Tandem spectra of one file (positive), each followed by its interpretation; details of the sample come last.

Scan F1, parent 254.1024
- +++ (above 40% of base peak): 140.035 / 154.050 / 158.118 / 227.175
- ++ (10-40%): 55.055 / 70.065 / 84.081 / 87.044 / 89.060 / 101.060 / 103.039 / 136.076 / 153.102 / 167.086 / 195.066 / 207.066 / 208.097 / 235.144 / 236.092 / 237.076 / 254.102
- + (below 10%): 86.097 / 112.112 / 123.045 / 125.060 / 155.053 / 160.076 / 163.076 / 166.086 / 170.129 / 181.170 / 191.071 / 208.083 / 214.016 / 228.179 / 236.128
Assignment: Likely formula C12H15NO5 ([M+H]+, ion C12H16NO5+). (p = 0.78). Eluted at 66 s.
Fragment ions: 254.102: precursor; 237.076: C12H13O5+ (NH3 lost); 236.092: C12H14NO4+ (H2O lost); 208.097: C11H14NO3+ (CH2O2 lost); 207.066: C11H11O4+ (CH5NO lost); 195.066: C10H11O4+ (C2H5NO lost); 191.071: C11H11O3+ (CH5NO2 lost); 166.086: C9H12NO2+ (C3H4O3 lost); 163.076: C10H11O2+ (C2H5NO3 lost); 160.076: C10H10NO+ (C2H6O4 lost); 154.050: C7H8NO3+; 140.035: C6H6NO3+; 136.076: C8H10NO+; 125.060: C7H9O2+; 123.045: C7H7O2+; 103.039: C4H7O3+; 101.060: C5H9O2+; 89.060: C4H9O2+; 87.044: C4H7O2+; 86.097: C5H12N+; 84.081: C5H10N+; 70.065: C4H8N+; 55.055: C4H7+

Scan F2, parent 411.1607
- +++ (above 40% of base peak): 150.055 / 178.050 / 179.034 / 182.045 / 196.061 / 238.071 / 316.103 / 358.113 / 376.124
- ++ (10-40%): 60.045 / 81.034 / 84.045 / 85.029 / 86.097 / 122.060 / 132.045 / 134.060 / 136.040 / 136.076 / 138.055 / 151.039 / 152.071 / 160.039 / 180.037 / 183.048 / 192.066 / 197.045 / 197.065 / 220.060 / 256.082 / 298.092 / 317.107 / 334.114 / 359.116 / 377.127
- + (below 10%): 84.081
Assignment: Tentatively CC(=O)NC1C(O)CC(O)(C(=O)O)OC1C(OC(C)=O)C(O)COC(C)=O or a related isomer (C15H23NO11, [M+NH4]+). (p = 0.51). Eluted at 54 s.
Chance of each structure for C15H23NO11 [M+NH4]+: CC(=O)NC1C(O)CC(O)(C(=O)O)OC1C(OC(C)=O)C(O)COC(C)=O, p=0.19; CC(=O)NC1C(O)CC(O)(C(=O)O)OC1C(O)C(COC(C)=O)OC(C)=O, p=0.07; CC(=O)NC(C(O)CC(=O)C(=O)O)C(O)C(OC(C)=O)C(O)COC(C)=O, p=0.06; something else, p=0.68
Fragment ions: 376.124: C15H22NO10+ (H2O + NH3 lost); 358.113: C15H20NO9+ (2 H2O + NH3 lost); 334.114: C13H20NO9+ (C2H7NO2 lost); 316.103: C13H18NO8+ (C2H9NO3 lost); 298.092: C13H16NO7+; 220.060: C11H10NO4+; 197.045: C9H9O5+; 196.061: C9H10NO4+; 192.066: C10H10NO3+; 182.045: C8H8NO4+; 179.034: C9H7O4+; 178.050: C9H8NO3+; 160.039: C9H6NO2+; 152.071: C8H10NO2+; 151.039: C8H7O3+; 150.055: C8H8NO2+; 138.055: C7H8NO2+; 136.076: C8H10NO+; 136.040: C7H6NO2+; 134.060: C8H8NO+; 132.045: C8H6NO+; 122.060: C7H8NO+; 86.097: C5H12N+; 85.029: C4H5O2+; 84.081: C5H10N+; 84.045: C4H6NO+; 81.034: C5H5O+; 60.045: C2H6NO+

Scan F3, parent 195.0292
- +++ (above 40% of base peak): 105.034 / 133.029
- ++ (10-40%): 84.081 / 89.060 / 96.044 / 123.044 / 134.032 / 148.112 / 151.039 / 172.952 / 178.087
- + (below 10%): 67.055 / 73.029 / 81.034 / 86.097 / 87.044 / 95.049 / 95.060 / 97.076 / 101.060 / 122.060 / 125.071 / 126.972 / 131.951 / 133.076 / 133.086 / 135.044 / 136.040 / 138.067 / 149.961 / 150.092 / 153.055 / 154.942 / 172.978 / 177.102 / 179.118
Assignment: Neutral losses: CO2 to 151.039. Low-mass fragments fit 123.044 C7H7O2+, 81.034 C5H5O+, 73.029 C3H5O2+. Eluted at 42 s.

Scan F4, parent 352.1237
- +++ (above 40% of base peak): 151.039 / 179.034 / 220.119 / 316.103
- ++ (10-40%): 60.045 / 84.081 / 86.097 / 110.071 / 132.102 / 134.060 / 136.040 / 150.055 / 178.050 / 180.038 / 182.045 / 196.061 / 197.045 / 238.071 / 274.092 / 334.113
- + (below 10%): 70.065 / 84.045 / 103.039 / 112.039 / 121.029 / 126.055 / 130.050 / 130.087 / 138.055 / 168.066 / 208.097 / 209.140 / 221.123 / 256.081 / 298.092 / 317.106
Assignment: Tentatively N-Acetyl-9-O-acetylneuraminic acid, CC(=O)NC1C(O)CC(O)(C(=O)O)OC1C(O)C(O)COC(C)=O or a related isomer (C13H21NO10, [M+H]+). (p = 0.51). Eluted at 21 s.
Chance of each structure for C13H21NO10 [M+H]+: N-Acetyl-9-O-acetylneuraminic acid, CC(=O)NC1C(O)CC(O)(C(=O)O)OC1C(O)C(O)COC(C)=O, p=0.38; 7-O-Acetyl-N-acetylneuraminic acid, CC(=O)NC1C(O)CC(O)(C(=O)O)OC1C(OC(C)=O)C(O)CO, p=0.07; CC(=O)OCC(O)C(O)C1OC(O)(C(=O)O)CC(O)(C(C)=O)C1N, p=0.04; CC(=O)NC1C(OC(C)=O)CC(O)(C(=O)O)OC1C(O)C(O)CO, p=0.04; something else, p=0.47
Fragment ions: 334.113: C13H20NO9+ (H2O lost); 316.103: C13H18NO8+ (2 H2O lost); 298.092: C13H16NO7+ (3 H2O lost); 274.092: C11H16NO7+ (C2H6O3 lost); 256.081: C11H14NO6+ (C2H8O4 lost); 238.071: C11H12NO5+; 208.097: C11H14NO3+; 182.045: C8H8NO4+; 179.034: C9H7O4+; 178.050: C9H8NO3+; 168.066: C8H10NO3+; 151.039: C8H7O3+; 150.055: C8H8NO2+; 138.055: C7H8NO2+; 136.040: C7H6NO2+; 134.060: C8H8NO+; 132.102: C6H14NO2+; 130.087: C6H12NO2+; 130.050: C5H8NO3+; 126.055: C6H8NO2+; 121.029: C7H5O2+; 112.039: C5H6NO2+; 103.039: C4H7O3+; 86.097: C5H12N+; 84.081: C5H10N+; 84.045: C4H6NO+; 70.065: C4H8N+; 60.045: C2H6NO+

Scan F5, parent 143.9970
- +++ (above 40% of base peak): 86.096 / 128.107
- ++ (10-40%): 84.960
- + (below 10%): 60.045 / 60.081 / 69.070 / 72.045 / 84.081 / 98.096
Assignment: No annotation. Eluted at 15 s.

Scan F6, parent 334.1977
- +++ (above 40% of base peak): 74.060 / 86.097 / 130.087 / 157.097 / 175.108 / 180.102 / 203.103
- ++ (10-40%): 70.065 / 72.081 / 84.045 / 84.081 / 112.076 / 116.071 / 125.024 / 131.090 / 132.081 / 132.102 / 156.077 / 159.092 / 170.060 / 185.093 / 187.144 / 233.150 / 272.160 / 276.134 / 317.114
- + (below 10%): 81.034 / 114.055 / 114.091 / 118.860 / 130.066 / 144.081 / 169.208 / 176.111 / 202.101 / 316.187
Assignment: Tentatively Thr-Thr-Leu, CC(C)CC(NC(=O)C(NC(=O)C(N)C(C)O)C(C)O)C(=O)O or a related isomer (C14H27N3O6, [M+H]+). (p = 0.51). Eluted at 65 s.
Chance of each structure for C14H27N3O6 [M+H]+: Thr-Thr-Leu, CC(C)CC(NC(=O)C(NC(=O)C(N)C(C)O)C(C)O)C(=O)O, p=0.15; Thr-Thr-Ile, CCC(C)C(NC(=O)C(NC(=O)C(N)C(C)O)C(C)O)C(=O)O, p=0.11; something else, p=0.74
Fragment ions: 316.187: C14H26N3O5+ (H2O lost); 272.160: C12H22N3O4+ (C2H6O2 lost); 233.150: C10H21N2O4+; 203.103: C8H15N2O4+; 187.144: C9H19N2O2+; 185.093: C8H13N2O3+; 180.102: C10H14NO2+; 175.108: C7H15N2O3+; 170.060: C11H8NO+; 159.092: C10H11N2+; 157.097: C7H13N2O2+; 156.077: C6H10N3O2+; 144.081: C10H10N+; 132.102: C6H14NO2+; 132.081: C9H10N+; 130.087: C6H12NO2+; 130.066: C9H8N+; 125.024: C6H5O3+; 116.071: C5H10NO2+; 114.091: C6H12NO+; 114.055: C5H8NO2+; 112.076: C6H10NO+; 86.097: C5H12N+; 84.081: C5H10N+; 84.045: C4H6NO+; 81.034: C5H5O+; 74.060: C3H8NO+; 72.081: C4H10N+; 70.065: C4H8N+

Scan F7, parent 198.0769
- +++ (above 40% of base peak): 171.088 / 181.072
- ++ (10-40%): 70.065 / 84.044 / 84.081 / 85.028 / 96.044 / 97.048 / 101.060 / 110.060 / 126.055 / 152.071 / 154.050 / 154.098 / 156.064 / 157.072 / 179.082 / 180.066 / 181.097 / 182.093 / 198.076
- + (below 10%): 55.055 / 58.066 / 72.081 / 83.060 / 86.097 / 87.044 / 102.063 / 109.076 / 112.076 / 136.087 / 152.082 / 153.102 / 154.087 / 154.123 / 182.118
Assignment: Ion formula probably C9H12NO4+. This scan alone may not settle the call. Eluted at 20 s.

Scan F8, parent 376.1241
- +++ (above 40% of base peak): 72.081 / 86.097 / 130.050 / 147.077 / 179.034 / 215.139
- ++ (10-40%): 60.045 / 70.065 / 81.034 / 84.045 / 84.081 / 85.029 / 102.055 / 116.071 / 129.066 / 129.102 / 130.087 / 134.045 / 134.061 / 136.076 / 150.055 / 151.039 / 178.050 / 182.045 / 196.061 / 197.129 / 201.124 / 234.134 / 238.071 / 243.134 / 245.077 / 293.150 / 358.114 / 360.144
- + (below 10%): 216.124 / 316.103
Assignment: Ion formula probably C15H22NO10+. (p = 0.70). Eluted at 26 s.
Fragment ions: 358.114: C15H20NO9+ (H2O lost); 316.103: C13H18NO8+ (C2H4O2 lost); 238.071: C11H12NO5+; 216.124: C10H18NO4+; 196.061: C9H10NO4+; 182.045: C8H8NO4+; 179.034: C9H7O4+; 178.050: C9H8NO3+; 151.039: C8H7O3+; 150.055: C8H8NO2+; 136.076: C8H10NO+; 134.061: C8H8NO+; 134.045: C4H8NO4+; 130.087: C6H12NO2+; 130.050: C5H8NO3+; 116.071: C5H10NO2+; 102.055: C4H8NO2+; 86.097: C5H12N+; 85.029: C4H5O2+; 84.081: C5H10N+; 84.045: C4H6NO+; 81.034: C5H5O+; 72.081: C4H10N+; 70.065: C4H8N+; 60.045: C2H6NO+

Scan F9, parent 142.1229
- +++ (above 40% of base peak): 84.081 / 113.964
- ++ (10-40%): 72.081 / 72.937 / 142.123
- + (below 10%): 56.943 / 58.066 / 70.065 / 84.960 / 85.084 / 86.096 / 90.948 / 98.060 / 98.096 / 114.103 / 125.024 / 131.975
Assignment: Likely formula C8H15NO ([M+H]+, ion C8H16NO+). (p = 0.75). Eluted at 22 s.
Fragment ions: 142.123: precursor; 98.096: C6H12N+ (C2H4O lost); 98.060: C5H8NO+ (C3H8 lost); 86.096: C5H12N+ (C3H4O lost); 84.081: C5H10N+ (C3H6O lost); 72.081: C4H10N+ (C4H6O lost); 70.065: C4H8N+ (C4H8O lost); 58.066: C3H8N+ (C5H8O lost)

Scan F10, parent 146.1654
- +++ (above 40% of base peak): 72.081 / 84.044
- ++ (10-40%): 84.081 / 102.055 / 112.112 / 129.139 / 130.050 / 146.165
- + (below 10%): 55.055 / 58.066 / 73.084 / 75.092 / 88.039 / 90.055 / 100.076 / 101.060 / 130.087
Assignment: C7H19N3, seen as [M+H]+; assigned to spermidine, NCCCCNCCCN. Some main peaks are unassigned, so the spectrum may be mixed. Eluted at 30 s.

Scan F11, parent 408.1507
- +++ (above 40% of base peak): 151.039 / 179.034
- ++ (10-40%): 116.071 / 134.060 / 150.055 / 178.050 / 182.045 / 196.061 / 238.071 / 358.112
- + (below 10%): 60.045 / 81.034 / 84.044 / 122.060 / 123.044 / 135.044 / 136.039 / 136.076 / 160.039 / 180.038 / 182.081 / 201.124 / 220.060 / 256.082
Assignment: Likely formula C16H25NO11 ([M+H]+, ion C16H26NO11+). Class: Organooxygen compounds. (p = 0.89). Eluted at 69 s.
Chance of each structure for C16H25NO11 [M+H]+: COC1(C(=O)O)CC(O)C(NC(C)=O)C(C(OC(C)=O)C(O)COC(C)=O)O1 (in silico), p=0.07; COC1(C(=O)O)CC(OC(C)=O)C(NC(C)=O)C(C(O)C(O)COC(C)=O)O1, p=0.03; something else, p=0.90
Fragment ions: 256.082: C11H14NO6+; 220.060: C11H10NO4+; 196.061: C9H10NO4+; 182.081: C9H12NO3+; 182.045: C8H8NO4+; 179.034: C9H7O4+; 178.050: C9H8NO3+; 160.039: C9H6NO2+; 151.039: C8H7O3+; 150.055: C8H8NO2+; 136.076: C8H10NO+; 136.039: C7H6NO2+; 135.044: C8H7O2+; 134.060: C8H8NO+; 123.044: C7H7O2+; 122.060: C7H8NO+; 116.071: C5H10NO2+; 84.044: C4H6NO+; 81.034: C5H5O+; 60.045: C2H6NO+

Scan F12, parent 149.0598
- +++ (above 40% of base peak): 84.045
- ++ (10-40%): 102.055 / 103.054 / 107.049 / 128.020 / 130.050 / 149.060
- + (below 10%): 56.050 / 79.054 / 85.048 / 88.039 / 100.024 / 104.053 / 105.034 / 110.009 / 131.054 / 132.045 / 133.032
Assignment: Composition C9H9O2+; not identified further. This scan alone may not settle the call. Some main peaks are unassigned, so the spectrum may be mixed. Eluted at 34 s.

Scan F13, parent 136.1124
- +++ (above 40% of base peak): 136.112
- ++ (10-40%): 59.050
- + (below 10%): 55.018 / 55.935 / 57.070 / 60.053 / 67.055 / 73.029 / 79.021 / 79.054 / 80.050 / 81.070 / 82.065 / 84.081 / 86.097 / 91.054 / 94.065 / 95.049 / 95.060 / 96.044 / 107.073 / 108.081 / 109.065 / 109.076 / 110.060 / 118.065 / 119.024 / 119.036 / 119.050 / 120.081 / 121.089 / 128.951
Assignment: Composition C9H14N+; not identified further. This scan alone may not settle the call. Eluted at 29 s.

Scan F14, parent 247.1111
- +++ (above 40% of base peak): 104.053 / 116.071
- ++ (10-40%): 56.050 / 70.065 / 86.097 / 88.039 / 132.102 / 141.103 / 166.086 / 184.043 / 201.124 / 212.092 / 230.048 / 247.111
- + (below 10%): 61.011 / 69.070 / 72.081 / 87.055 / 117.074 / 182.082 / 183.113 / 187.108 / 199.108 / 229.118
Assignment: Likely Methionylproline, CSCCC(N)C(=O)N1CCCC1C(=O)O or a close isomer (C10H18N2O3S, [M+H]+). Class: Carboxylic acids and derivatives. (p = 0.73). Eluted at 35 s.
Chance of each structure for C10H18N2O3S [M+H]+: Methionylproline, CSCCC(N)C(=O)N1CCCC1C(=O)O, p=0.73; something else, p=0.27
Fragment ions: 247.111: precursor; 201.124: C9H17N2O3+ (CH2S lost); 199.108: C9H15N2O3+ (CH4S lost); 187.108: C8H15N2O3+ (C2H4S lost); 184.043: C8H10NO2S+ (C2H9NO lost); 183.113: C9H15N2O2+ (CH4OS lost); 182.082: C9H12NO3+ (CH7NS lost); 166.086: C9H12NO2+ (CH7NOS lost); 141.103: C7H13N2O+; 132.102: C6H14NO2+; 116.071: C5H10NO2+; 104.053: C4H10NS+; 88.039: C3H6NO2+; 87.055: C3H7N2O+; 86.097: C5H12N+; 72.081: C4H10N+; 70.065: C4H8N+; 69.070: C5H9+; 61.011: C2H5S+; 56.050: C3H6N+

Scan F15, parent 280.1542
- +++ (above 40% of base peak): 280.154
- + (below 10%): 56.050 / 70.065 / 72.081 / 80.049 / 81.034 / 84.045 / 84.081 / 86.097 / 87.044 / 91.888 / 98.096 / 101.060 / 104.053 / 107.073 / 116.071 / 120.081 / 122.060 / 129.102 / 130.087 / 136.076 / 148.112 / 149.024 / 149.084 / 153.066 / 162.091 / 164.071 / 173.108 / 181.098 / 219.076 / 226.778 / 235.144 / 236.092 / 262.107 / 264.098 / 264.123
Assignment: Ion formula probably C15H22NO4+. This scan alone may not settle the call. (p = 0.80). Eluted at 48 s.
Fragment ions: 280.154: precursor; 264.123: C14H18NO4+ (CH4 lost); 236.092: C12H14NO4+ (C3H8 lost); 164.071: C9H10NO2+; 162.091: C10H12NO+; 149.084: C9H11NO+•; 149.024: C8H5O3+; 148.112: C10H14N+; 136.076: C8H10NO+; 130.087: C6H12NO2+; 122.060: C7H8NO+; 120.081: C8H10N+; 116.071: C5H10NO2+; 107.073: C7H9N+•; 101.060: C5H9O2+; 98.096: C6H12N+; 87.044: C4H7O2+; 86.097: C5H12N+; 84.081: C5H10N+; 84.045: C4H6NO+; 81.034: C5H5O+; 80.049: C5H6N+; 72.081: C4H10N+; 70.065: C4H8N+; 56.050: C3H6N+

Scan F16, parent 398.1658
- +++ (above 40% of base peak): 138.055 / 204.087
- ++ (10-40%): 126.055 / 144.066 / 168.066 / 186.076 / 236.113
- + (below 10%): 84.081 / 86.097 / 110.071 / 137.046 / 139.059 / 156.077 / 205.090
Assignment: Likely formula C15H27NO11 ([M+H]+, ion C15H28NO11+). (p = 0.99). Eluted at 21 s.
Chance of each structure for C15H27NO11 [M+H]+: COC1OC(CO)C(O)C(OC2OC(CO)C(O)C(O)C2O)C1NC(C)=O, p=0.16; beta-Galp-(1->4)-GlcpNAc-OMe, COC1OC(CO)C(OC2OC(CO)C(O)C(O)C2O)C(O)C1NC(C)=O, p=0.08; something else, p=0.76
Fragment ions: 236.113: C9H18NO6+; 204.087: C8H14NO5+; 186.076: C8H12NO4+; 168.066: C8H10NO3+; 144.066: C6H10NO3+; 138.055: C7H8NO2+; 126.055: C6H8NO2+; 86.097: C5H12N+; 84.081: C5H10N+
